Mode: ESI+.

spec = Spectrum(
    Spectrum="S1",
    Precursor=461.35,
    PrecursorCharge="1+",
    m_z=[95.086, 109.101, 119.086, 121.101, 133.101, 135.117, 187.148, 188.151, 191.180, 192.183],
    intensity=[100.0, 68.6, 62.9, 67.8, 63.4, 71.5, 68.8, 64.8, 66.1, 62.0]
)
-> Fragments with one fitting formula: 135.117 C10H15+, 133.101 C10H13+, 119.086 C9H11+, 109.101 C8H13+, 95.086 C7H11+. No confident formula. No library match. Observed at 5.2 min.

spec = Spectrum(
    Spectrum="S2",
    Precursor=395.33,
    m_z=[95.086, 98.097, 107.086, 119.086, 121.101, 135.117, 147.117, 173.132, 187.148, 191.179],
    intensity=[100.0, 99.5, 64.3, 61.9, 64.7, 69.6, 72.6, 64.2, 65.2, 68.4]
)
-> Fragments with one fitting formula: 173.132 C13H17+, 147.117 C11H15+, 135.117 C10H15+, 119.086 C9H11+, 107.086 C8H11+, 98.097 C6H12N+, 95.086 C7H11+. No confident formula. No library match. Observed at 5.2 min.

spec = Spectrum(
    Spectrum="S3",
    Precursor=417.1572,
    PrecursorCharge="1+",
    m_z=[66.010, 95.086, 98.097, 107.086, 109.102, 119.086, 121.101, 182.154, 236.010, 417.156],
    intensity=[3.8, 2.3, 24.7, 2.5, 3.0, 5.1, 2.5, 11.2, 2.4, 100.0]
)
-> Fragments with one fitting formula: 119.086 C9H11+, 107.086 C8H11+, 98.097 C6H12N+, 95.086 C7H11+. No confident formula. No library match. Observed at 5.2 min.

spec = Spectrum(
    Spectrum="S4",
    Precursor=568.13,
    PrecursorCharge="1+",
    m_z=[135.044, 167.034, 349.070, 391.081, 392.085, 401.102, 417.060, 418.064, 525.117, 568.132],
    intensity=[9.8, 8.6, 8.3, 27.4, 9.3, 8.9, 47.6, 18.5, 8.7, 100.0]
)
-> Ion C32H23O10+, likely [M+H]+ of C32H22O10; structure open. The selected precursor is its M+1 isotope peak. (p = 0.77). Observed at 5.1 min.

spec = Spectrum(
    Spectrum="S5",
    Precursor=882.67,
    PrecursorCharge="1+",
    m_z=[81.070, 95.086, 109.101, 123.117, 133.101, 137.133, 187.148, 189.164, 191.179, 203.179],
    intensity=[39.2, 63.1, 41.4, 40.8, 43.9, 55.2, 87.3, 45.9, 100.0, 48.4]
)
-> Fragments with one fitting formula: 137.133 C10H17+, 133.101 C10H13+, 123.117 C9H15+, 109.101 C8H13+, 95.086 C7H11+, 81.070 C6H9+. No confident formula. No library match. Observed at 5.2 min.

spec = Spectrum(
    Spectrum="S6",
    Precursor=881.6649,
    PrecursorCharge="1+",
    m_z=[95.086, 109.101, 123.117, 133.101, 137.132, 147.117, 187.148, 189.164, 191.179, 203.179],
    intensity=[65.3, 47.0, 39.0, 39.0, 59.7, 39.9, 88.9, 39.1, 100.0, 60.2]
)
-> Fragments with one fitting formula: 147.117 C11H15+, 137.132 C10H17+, 133.101 C10H13+, 123.117 C9H15+, 109.101 C8H13+, 95.086 C7H11+. No confident formula. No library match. Observed at 5.2 min.

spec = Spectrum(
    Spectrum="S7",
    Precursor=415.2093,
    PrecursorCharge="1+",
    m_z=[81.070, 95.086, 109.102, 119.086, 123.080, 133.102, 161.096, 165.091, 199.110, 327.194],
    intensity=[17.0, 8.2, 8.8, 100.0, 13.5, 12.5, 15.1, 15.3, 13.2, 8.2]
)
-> Fragments with one fitting formula: 133.102 C10H13+, 123.080 C8H11O+, 119.086 C9H11+, 109.102 C8H13+, 95.086 C7H11+, 81.070 C6H9+. No confident formula. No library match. Observed at 5.1 min.

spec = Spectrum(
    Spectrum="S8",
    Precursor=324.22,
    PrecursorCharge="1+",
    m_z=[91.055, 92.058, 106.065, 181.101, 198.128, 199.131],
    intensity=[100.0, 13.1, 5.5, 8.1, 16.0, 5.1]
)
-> Fragments with one fitting formula: 106.065 C7H8N+, 91.055 C7H7+. Possible markers: 91.055 (benzyl or tropylium). No confident formula. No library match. Observed at 5.6 min.

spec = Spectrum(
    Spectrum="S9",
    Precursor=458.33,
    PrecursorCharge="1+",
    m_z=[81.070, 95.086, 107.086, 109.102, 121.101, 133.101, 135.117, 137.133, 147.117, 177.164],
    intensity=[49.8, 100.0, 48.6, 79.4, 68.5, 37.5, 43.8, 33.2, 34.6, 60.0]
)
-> Fragments with one fitting formula: 147.117 C11H15+, 137.133 C10H17+, 135.117 C10H15+, 133.101 C10H13+, 109.102 C8H13+, 107.086 C8H11+, 95.086 C7H11+, 81.070 C6H9+. No confident formula. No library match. Observed at 5.7 min.

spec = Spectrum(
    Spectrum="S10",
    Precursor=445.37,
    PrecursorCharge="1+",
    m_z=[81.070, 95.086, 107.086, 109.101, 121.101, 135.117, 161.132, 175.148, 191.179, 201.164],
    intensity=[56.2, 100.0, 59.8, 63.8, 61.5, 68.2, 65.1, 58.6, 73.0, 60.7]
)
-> Fragments with one fitting formula: 161.132 C12H17+, 135.117 C10H15+, 109.101 C8H13+, 107.086 C8H11+, 95.086 C7H11+, 81.070 C6H9+. No confident formula. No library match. Observed at 5.1 min.

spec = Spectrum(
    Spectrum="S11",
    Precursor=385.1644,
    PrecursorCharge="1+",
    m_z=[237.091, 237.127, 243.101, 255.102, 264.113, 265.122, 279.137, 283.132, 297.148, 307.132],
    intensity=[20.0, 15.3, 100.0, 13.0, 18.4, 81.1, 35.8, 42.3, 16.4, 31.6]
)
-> No confident formula. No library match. Observed at 5.5 min.

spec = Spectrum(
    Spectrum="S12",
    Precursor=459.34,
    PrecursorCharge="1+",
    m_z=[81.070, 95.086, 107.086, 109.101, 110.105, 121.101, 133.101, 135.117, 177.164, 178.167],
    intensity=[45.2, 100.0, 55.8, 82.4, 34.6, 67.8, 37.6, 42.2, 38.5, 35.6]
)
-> Fragments with one fitting formula: 135.117 C10H15+, 133.101 C10H13+, 109.101 C8H13+, 107.086 C8H11+, 95.086 C7H11+, 81.070 C6H9+. No confident formula. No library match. Observed at 5.7 min.

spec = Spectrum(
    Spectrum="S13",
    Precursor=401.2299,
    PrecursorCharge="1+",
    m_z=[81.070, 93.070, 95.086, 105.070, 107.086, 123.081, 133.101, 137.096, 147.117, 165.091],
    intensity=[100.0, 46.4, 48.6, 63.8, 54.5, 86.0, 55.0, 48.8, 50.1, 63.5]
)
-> Fragments with one fitting formula: 147.117 C11H15+, 137.096 C9H13O+, 133.101 C10H13+, 123.081 C8H11O+, 107.086 C8H11+, 105.070 C8H9+, 95.086 C7H11+, 81.070 C6H9+. No confident formula. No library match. Observed at 5.2 min.

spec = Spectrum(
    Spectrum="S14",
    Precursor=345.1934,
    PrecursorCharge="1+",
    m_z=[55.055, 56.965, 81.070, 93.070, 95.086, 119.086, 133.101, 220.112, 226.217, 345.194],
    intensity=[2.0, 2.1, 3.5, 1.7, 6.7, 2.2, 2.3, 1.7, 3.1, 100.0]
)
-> Fragments with one fitting formula: 133.101 C10H13+, 119.086 C9H11+, 95.086 C7H11+, 93.070 C7H9+, 81.070 C6H9+. No confident formula. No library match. Observed at 5.6 min.

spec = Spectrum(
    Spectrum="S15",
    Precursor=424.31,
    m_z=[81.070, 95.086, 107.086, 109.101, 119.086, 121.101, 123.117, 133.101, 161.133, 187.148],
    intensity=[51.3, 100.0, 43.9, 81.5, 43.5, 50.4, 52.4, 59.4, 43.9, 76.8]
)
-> Fragments with one fitting formula: 161.133 C12H17+, 133.101 C10H13+, 123.117 C9H15+, 119.086 C9H11+, 109.101 C8H13+, 107.086 C8H11+, 95.086 C7H11+, 81.070 C6H9+. No confident formula. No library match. Observed at 5.2 min.

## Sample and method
Source: Euphorbiaceae
MS platform: Q-Exactive Plus
Preparation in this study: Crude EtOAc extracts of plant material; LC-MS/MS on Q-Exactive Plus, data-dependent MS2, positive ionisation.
Setting: New Caledonia
Material: plant crude extract
Method: Q-Exactive Plus, ddMS2, positive mode
Extract: ethyl acetate
Project: New Caledonian Euphorbiaceae part2
Repository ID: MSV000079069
